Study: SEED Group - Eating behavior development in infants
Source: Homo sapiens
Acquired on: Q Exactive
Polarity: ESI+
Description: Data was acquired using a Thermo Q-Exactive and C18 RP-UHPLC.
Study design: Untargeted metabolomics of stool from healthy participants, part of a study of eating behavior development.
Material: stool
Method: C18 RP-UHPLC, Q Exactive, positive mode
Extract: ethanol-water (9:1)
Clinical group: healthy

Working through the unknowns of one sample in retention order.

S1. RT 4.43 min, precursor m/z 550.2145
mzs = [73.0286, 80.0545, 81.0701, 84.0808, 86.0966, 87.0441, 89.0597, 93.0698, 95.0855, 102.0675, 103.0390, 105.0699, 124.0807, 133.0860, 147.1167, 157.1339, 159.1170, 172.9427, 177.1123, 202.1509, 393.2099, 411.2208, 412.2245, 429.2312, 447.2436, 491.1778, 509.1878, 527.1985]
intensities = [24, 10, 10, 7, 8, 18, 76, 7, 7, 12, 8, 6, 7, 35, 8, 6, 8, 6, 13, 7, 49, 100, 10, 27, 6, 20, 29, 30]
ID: Low-mass fragments fit 159.1170 C12H15+, 157.1339 C8H17N2O+, 147.1167 C11H15+, 105.0699 C8H9+, 103.0390 C4H7O3+, 95.0855 C7H11+, 93.0698 C7H9+, 89.0597 C4H9O2+, 87.0441 C4H7O2+, 86.0966 C5H12N+, 84.0808 C5H10N+, 81.0701 C6H9+, 73.0286 C3H5O2+. Commonly read as 89.0597 (polyethylene glycol unit), though other structures fit. No confident formula. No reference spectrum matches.

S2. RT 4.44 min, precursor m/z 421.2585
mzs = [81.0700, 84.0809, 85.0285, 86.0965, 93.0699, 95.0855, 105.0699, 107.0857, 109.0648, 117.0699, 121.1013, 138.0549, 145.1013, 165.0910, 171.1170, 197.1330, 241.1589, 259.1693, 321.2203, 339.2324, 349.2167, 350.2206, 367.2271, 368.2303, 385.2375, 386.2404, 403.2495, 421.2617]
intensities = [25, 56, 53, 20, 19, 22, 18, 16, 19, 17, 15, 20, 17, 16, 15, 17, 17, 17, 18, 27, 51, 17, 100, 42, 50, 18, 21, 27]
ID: Neutral losses: H2O to 403.2495, 2 H2O to 385.2375, 3 H2O to 367.2271. Low-mass fragments fit 171.1170 C13H15+, 145.1013 C11H13+, 117.0699 C9H9+, 109.0648 C7H9O+, 107.0857 C8H11+, 105.0699 C8H9+, 95.0855 C7H11+, 93.0699 C7H9+, 86.0965 C5H12N+, 85.0285 C4H5O2+, 84.0809 C5H10N+, 81.0700 C6H9+. Commonly read as 86.0965 (leucine or isoleucine immonium), 84.0809 (lysine or pipecolate immonium), though other structures fit. Tentative formulas, best first: C25H33N4O2+, score 0.13. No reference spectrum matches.

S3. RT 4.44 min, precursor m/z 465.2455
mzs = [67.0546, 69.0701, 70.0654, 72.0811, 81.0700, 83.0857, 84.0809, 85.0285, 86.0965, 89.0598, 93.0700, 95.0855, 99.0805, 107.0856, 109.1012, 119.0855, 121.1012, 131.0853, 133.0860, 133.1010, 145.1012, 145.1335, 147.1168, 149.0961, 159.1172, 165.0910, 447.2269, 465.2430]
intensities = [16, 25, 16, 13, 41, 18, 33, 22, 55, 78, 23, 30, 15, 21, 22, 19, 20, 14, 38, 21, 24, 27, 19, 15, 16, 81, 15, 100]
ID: Low-mass fragments fit 159.1172 C12H15+, 147.1168 C11H15+, 145.1012 C11H13+, 131.0853 C10H11+, 119.0855 C9H11+, 109.1012 C8H13+, 107.0856 C8H11+, 99.0805 C6H11O+, 95.0855 C7H11+, 93.0700 C7H9+, 89.0598 C4H9O2+, 86.0965 C5H12N+, 85.0285 C4H5O2+, 84.0809 C5H10N+, 83.0857 C6H11+, 81.0700 C6H9+, 72.0811 C4H10N+, 70.0654 C4H8N+, 69.0701 C5H9+, 67.0546 C5H7+. Commonly read as 89.0598 (polyethylene glycol unit), 86.0965 (leucine or isoleucine immonium), 84.0809 (lysine or pipecolate immonium), though other structures fit. Tentative formulas, best first: C20H37N2O10+, score 0.09. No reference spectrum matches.

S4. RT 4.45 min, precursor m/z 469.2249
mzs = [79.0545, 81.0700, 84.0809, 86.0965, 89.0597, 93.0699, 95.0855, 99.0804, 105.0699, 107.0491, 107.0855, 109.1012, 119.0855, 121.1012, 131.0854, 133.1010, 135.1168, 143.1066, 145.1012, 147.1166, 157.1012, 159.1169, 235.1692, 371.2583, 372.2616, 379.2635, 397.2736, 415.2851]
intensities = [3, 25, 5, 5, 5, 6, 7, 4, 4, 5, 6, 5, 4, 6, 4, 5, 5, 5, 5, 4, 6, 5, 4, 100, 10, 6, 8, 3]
annotation = ["", "C6H9+", "", "", "", "C7H9+", "C7H11+", "", "", "C7H7O+", "C8H11+", "C8H13+", "C9H11+", "", "", "", "C10H15+", "C8H15O2+", "C11H13+", "", "C12H13+", "C12H15+", "C15H23O2+", "C24H35O3+ (loss of H2O4S)", "", "", "", ""]
ID: Tentative composition C24H37O7S+. Confidence 0.54.
Chance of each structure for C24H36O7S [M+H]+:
  CC(CCC(=O)O)C1CCC2C3C(=O)C=C4CC(OS(=O)(=O)O)CCC4(C)C3CCC12C (in silico) (0.10)
  none of these (0.90)

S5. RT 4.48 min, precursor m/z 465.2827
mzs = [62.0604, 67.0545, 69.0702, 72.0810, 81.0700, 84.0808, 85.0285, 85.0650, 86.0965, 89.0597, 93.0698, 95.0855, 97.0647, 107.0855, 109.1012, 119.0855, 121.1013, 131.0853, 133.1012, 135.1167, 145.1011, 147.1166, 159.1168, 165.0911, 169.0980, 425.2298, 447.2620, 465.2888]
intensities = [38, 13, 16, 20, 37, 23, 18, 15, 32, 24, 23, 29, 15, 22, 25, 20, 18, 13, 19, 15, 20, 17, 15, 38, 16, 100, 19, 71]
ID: Low-mass fragments fit 159.1168 C12H15+, 147.1166 C11H15+, 145.1011 C11H13+, 135.1167 C10H15+, 131.0853 C10H11+, 119.0855 C9H11+, 109.1012 C8H13+, 107.0855 C8H11+, 95.0855 C7H11+, 93.0698 C7H9+, 89.0597 C4H9O2+, 86.0965 C5H12N+, 85.0650 C5H9O+, 85.0285 C4H5O2+, 84.0808 C5H10N+, 81.0700 C6H9+, 72.0810 C4H10N+, 69.0702 C5H9+, 67.0545 C5H7+, 62.0604 C2H8NO+. Commonly read as 89.0597 (polyethylene glycol unit), 86.0965 (leucine or isoleucine immonium), 84.0808 (lysine or pipecolate immonium), though other structures fit. No confident formula. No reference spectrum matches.

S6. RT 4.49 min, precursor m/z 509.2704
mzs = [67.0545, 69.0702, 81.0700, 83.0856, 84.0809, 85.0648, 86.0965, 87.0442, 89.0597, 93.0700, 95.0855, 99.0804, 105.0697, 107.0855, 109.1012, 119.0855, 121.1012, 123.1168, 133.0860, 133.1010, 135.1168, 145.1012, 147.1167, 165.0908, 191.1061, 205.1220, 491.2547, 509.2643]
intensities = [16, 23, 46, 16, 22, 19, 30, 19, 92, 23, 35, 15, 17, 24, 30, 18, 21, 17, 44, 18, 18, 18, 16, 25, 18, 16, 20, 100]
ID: Low-mass fragments fit 147.1167 C11H15+, 145.1012 C11H13+, 135.1168 C10H15+, 123.1168 C9H15+, 119.0855 C9H11+, 109.1012 C8H13+, 107.0855 C8H11+, 105.0697 C8H9+, 95.0855 C7H11+, 93.0700 C7H9+, 89.0597 C4H9O2+, 87.0442 C4H7O2+, 86.0965 C5H12N+, 84.0809 C5H10N+, 83.0856 C6H11+, 81.0700 C6H9+, 69.0702 C5H9+, 67.0545 C5H7+. Commonly read as 89.0597 (polyethylene glycol unit), 86.0965 (leucine or isoleucine immonium), 84.0809 (lysine or pipecolate immonium), though other structures fit. Tentative formulas, best first: C22H41N2O11+, score 0.29. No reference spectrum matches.

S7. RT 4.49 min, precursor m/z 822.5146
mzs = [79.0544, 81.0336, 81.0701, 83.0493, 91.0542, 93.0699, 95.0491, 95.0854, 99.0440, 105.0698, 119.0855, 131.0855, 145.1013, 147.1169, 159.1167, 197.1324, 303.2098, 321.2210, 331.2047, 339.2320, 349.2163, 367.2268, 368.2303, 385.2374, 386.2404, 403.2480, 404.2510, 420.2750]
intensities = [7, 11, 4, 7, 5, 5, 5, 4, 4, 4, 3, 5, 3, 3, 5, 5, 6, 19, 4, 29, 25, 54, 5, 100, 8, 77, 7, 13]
annotation = ["C6H7+", "C5H5O+", "C6H9+", "C5H7O+", "C7H7+", "C7H9+", "C6H7O+", "C7H11+", "", "C8H9+", "", "C10H11+", "", "", "C12H15+", "C15H17+", "C23H27+", "C23H29O+", "", "C23H31O2+", "C24H29O2+", "C24H31O3+", "", "C24H33O4+", "", "C24H35O5+", "", "C24H38NO5+"]
ID: [2M+NH4]+ of C24H34O5; a weak lead is Dehydrocholic acid, CC(CCC(=O)O)C1CCC2C3C(=O)CC4CC(=O)CCC4(C)C3CC(=O)C12C or something close to it. Another ion of the same compound would help confirm this. Confidence 0.58.

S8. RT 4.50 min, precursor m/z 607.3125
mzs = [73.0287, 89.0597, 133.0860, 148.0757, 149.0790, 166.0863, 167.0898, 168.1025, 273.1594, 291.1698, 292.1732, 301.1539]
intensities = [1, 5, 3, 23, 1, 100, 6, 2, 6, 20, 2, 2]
annotation = ["", "", "", "C9H10NO+", "", "C9H12NO2+", "", "", "C16H21N2O2+", "C16H23N2O3+", "", ""]
ID: Tentative composition C33H43N4O7+. Class: Tetrapyrroles and derivatives. Confidence 0.88.

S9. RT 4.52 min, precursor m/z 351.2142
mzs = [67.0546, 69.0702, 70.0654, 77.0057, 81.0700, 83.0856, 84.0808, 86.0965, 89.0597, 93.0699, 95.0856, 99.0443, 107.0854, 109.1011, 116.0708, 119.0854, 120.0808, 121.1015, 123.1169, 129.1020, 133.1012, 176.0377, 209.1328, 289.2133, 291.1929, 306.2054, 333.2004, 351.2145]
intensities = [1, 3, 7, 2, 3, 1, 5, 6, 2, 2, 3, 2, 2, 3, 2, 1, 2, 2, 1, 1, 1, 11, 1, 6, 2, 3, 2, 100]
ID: Neutral losses: C2H4O2 to 291.1929. Low-mass fragments fit 123.1169 C9H15+, 120.0808 C8H10N+, 119.0854 C9H11+, 116.0708 C5H10NO2+, 109.1011 C8H13+, 107.0854 C8H11+, 99.0443 C5H7O2+, 95.0856 C7H11+, 93.0699 C7H9+, 89.0597 C4H9O2+, 86.0965 C5H12N+, 84.0808 C5H10N+, 83.0856 C6H11+, 81.0700 C6H9+, 70.0654 C4H8N+, 69.0702 C5H9+, 67.0546 C5H7+. Commonly read as 89.0597 (polyethylene glycol unit), 86.0965 (leucine or isoleucine immonium), 84.0808 (lysine or pipecolate immonium), though other structures fit. No confident formula. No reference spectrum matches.

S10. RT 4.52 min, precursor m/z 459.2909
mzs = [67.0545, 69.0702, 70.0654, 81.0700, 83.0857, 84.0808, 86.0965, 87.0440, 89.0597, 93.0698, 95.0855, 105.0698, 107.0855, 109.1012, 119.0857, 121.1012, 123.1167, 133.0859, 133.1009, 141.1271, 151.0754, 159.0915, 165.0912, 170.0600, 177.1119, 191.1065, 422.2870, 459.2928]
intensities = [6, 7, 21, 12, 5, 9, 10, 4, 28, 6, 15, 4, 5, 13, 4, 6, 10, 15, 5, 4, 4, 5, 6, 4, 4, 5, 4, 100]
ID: Low-mass fragments fit 159.0915 C10H11N2+, 123.1167 C9H15+, 119.0857 C9H11+, 109.1012 C8H13+, 107.0855 C8H11+, 105.0698 C8H9+, 95.0855 C7H11+, 93.0698 C7H9+, 89.0597 C4H9O2+, 87.0440 C4H7O2+, 86.0965 C5H12N+, 84.0808 C5H10N+, 83.0857 C6H11+, 81.0700 C6H9+, 70.0654 C4H8N+, 69.0702 C5H9+, 67.0545 C5H7+. Commonly read as 159.0915 (tryptophan immonium), 89.0597 (polyethylene glycol unit), 86.0965 (leucine or isoleucine immonium), though other structures fit. No confident formula. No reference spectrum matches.

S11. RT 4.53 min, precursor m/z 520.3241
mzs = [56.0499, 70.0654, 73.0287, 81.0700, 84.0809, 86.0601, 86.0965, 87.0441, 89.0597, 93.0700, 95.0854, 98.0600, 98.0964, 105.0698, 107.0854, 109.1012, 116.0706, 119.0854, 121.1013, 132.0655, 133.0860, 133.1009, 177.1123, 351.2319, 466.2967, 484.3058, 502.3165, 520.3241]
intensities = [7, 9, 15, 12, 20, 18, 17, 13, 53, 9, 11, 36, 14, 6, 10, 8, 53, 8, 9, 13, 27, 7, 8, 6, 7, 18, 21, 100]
annotation = ["C3H6N+", "C4H8N+", "C3H5O2+", "C6H9+", "C5H10N+", "C4H8NO+", "C5H12N+", "C4H7O2+", "", "C7H9+", "C7H11+", "C5H8NO+", "C6H12N+", "C8H9+", "C8H11+", "C8H13+", "C5H10NO2+", "C9H11+", "", "C5H10NO3+", "", "", "", "", "C29H40NO4+ (loss of 3 H2O)", "C29H42NO5+ (loss of 2 H2O)", "C29H44NO6+ (loss of H2O)", "C29H46NO7+ precursor"]
ID: Tentative composition C29H46NO7+. This scan alone may not settle the call. Confidence 0.74.

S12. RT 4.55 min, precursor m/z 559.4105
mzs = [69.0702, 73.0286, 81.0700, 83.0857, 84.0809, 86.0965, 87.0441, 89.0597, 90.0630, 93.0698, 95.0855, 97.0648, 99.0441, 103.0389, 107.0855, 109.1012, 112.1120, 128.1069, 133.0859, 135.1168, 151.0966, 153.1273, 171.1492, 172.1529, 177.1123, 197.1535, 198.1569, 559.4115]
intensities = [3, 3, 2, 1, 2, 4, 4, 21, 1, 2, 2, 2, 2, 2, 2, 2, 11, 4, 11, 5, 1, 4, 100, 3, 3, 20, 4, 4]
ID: Low-mass fragments fit 112.1120 C7H14N+, 89.0597 C4H9O2+. Commonly read as 89.0597 (polyethylene glycol unit), though other structures fit. No confident formula. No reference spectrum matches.

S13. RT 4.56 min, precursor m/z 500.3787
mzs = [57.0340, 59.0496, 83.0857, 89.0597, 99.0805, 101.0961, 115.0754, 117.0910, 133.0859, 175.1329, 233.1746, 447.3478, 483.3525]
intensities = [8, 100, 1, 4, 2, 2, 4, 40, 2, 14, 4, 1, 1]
annotation = ["C3H5O+", "C3H7O+", "", "", "", "", "", "C6H13O2+", "", "C9H19O3+", "C12H25O4+", "", ""]
ID: [M+NH4]+ of C24H50O9, probably PPG (8), CC(O)COC(C)COC(C)COC(C)COC(C)COC(C)COC(C)COC(C)CO. Class: Organooxygen compounds. Confidence 0.72.
Chance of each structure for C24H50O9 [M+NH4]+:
  PPG (8), CC(O)COC(C)COC(C)COC(C)COC(C)COC(C)COC(C)COC(C)CO (0.72)
  CC(O)COC(C)COC(C)COC(C)COCC(C)OCC(C)OCC(C)OCC(C)O (0.06)
  none of these (0.22)

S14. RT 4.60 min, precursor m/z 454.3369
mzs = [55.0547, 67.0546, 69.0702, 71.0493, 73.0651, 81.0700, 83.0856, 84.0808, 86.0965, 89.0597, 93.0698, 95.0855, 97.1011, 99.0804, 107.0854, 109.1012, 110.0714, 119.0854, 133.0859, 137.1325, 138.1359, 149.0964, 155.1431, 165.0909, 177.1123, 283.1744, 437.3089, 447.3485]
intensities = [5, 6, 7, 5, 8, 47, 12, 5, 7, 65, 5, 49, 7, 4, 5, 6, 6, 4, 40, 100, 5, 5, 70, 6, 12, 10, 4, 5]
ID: Tentative formulas, best first: C22H48NO8+, score 0.78. Assuming C22H48NO8+: fragment formulas: 437.3089 C22H45O8+, 283.1744 C12H27O7+, 177.1123 C8H17O4+, 165.0909 C10H13O2+, 155.1431 C10H19O+, 149.0964 C10H13O+, 137.1325 C10H17+, 119.0854 C9H11+, 109.1012 C8H13+, 107.0854 C8H11+, 99.0804 C6H11O+, 97.1011 C7H13+, 95.0855 C7H11+, 93.0698 C7H9+, 89.0597 C4H9O2+, 83.0856 C6H11+, 81.0700 C6H9+, 73.0651 C4H9O+, 71.0493 C4H7O+, 69.0702 C5H9+, 67.0546 C5H7+, 55.0547 C4H7+. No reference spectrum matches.

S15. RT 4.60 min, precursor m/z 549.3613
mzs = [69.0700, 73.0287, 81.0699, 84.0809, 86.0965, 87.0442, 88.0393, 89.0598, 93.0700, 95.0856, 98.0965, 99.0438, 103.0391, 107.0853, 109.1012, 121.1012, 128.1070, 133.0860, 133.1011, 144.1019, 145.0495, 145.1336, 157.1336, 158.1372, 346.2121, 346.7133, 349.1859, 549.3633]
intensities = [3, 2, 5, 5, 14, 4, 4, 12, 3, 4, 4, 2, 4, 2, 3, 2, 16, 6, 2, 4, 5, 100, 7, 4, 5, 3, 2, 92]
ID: Low-mass fragments fit 157.1336 C8H17N2O+, 145.1336 C7H17N2O+, 89.0598 C4H9O2+, 86.0965 C5H12N+, 84.0809 C5H10N+. No confident formula. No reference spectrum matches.

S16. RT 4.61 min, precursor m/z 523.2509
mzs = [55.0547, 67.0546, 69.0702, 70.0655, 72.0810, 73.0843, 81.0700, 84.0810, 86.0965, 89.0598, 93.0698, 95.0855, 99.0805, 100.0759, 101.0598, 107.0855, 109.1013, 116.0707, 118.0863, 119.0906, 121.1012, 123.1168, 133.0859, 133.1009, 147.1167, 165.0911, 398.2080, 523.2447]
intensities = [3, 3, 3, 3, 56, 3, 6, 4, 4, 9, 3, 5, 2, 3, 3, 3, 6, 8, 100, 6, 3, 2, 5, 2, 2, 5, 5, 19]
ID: Tentative composition C25H40NaO10+. Another ion of the same compound would help confirm this. Much of the strong signal is not assigned to this ion.

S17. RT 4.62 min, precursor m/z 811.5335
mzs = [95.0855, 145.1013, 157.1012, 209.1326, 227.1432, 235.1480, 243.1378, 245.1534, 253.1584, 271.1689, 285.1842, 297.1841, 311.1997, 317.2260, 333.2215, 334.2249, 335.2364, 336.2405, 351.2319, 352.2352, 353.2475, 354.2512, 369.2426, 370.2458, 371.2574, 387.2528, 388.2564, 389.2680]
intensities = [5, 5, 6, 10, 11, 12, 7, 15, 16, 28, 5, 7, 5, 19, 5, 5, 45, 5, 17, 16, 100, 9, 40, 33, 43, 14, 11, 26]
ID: Low-mass fragments fit 157.1012 C12H13+, 95.0855 C7H11+. No confident formula. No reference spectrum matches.

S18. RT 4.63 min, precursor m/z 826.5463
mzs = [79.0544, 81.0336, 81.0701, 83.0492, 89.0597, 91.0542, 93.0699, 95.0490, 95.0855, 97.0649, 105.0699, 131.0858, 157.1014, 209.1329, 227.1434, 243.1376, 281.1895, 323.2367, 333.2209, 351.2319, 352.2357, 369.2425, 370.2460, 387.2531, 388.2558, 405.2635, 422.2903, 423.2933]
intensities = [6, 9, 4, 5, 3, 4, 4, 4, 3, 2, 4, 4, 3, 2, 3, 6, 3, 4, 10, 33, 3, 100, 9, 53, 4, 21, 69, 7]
annotation = ["C6H7+", "C5H5O+", "C6H9+", "C5H7O+", "", "", "", "", "", "", "C8H9+", "", "", "", "", "C16H19O2+", "", "C23H31O+", "C24H29O+", "C24H31O2+", "", "C24H33O3+", "", "C24H35O4+", "", "C24H37O5+", "C24H40NO5+", ""]
ID: [2M+NH4]+ of C24H36O5; a weak lead is 3a-7,12-diketo-cholanic-acid, CC(CCC(=O)O)C1CCC2C3C(=O)CC4CC(O)CCC4(C)C3CC(=O)C12C or something close to it. Class: Steroids and steroid derivatives. Another ion of the same compound would help confirm this. Confidence 0.61.

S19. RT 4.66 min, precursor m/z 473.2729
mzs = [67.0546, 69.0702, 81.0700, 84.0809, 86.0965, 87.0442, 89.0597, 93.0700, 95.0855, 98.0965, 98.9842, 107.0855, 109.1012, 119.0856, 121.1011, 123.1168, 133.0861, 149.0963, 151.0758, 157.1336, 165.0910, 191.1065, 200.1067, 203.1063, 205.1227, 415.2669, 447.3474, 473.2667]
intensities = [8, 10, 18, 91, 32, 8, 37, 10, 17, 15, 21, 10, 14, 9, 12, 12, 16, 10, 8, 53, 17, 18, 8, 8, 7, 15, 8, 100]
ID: Low-mass fragments fit 157.1336 C8H17N2O+, 149.0963 C10H13O+, 123.1168 C9H15+, 119.0856 C9H11+, 109.1012 C8H13+, 107.0855 C8H11+, 98.0965 C6H12N+, 95.0855 C7H11+, 93.0700 C7H9+, 89.0597 C4H9O2+, 87.0442 C4H7O2+, 86.0965 C5H12N+, 84.0809 C5H10N+, 81.0700 C6H9+, 69.0702 C5H9+, 67.0546 C5H7+. Commonly read as 89.0597 (polyethylene glycol unit), 86.0965 (leucine or isoleucine immonium), 84.0809 (lysine or pipecolate immonium), though other structures fit. No confident formula. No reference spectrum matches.
